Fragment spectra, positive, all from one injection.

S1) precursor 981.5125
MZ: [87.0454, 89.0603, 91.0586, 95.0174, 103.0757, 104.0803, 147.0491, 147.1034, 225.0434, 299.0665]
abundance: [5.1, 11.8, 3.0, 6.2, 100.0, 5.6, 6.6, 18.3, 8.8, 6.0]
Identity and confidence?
Fragments with one fitting formula: 89.0603 C4H9O2+, 87.0454 C4H7O2+. It comes off at 9.4 min.

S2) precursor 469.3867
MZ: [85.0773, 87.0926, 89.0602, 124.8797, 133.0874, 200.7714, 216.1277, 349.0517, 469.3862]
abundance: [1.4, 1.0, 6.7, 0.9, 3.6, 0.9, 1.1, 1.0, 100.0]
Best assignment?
[M+Na]+ of C26H54O5; a weak lead is 2-[2-[2-(2-octadecoxyethoxy)ethoxy]ethoxy]ethanol, CCCCCCCCCCCCCCCCCCOCCOCCOCCOCCO or something close to it. (p = 0.57). It comes off at 9.4 min.
Chance of each structure for C26H54O5 [M+Na]+: 2-[2-[2-(2-octadecoxyethoxy)ethoxy]ethoxy]ethanol, CCCCCCCCCCCCCCCCCCOCCOCCOCCOCCO, p=57%; not listed, p=43%

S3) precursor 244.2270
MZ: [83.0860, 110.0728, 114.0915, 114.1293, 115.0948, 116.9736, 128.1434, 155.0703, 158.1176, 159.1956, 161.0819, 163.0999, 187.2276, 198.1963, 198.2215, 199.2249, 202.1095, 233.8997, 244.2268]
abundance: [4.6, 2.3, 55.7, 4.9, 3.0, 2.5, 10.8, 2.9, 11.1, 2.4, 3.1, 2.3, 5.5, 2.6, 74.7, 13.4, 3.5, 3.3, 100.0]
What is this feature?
C14H30NO2+; most likely C14H29NO2 as [M+H]+. No structure assigned. A better scan would help confirm this. (p = 0.82). It comes off at 9.2 min.
Chance of each structure for C14H29NO2 [M+H]+: CCCCCCCCNC(C(=O)O)C(C)CC, p=8%; CCCCCCNC(CCCCCC)C(=O)O (in silico), p=3%; not listed, p=89%
Peaks: m/z 83.0860 C6H11+; m/z 114.0915 C6H12NO+; m/z 114.1293 C7H16N+; m/z 128.1434 C8H18N+; m/z 158.1176 C8H16NO2+ (loss of C6H14); m/z 198.2215 C13H28N+ (loss of CH2O2); m/z 244.2268 C14H30NO2+ precursor

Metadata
Source: Homo sapiens
Mass spectrometer: Q Exactive
Study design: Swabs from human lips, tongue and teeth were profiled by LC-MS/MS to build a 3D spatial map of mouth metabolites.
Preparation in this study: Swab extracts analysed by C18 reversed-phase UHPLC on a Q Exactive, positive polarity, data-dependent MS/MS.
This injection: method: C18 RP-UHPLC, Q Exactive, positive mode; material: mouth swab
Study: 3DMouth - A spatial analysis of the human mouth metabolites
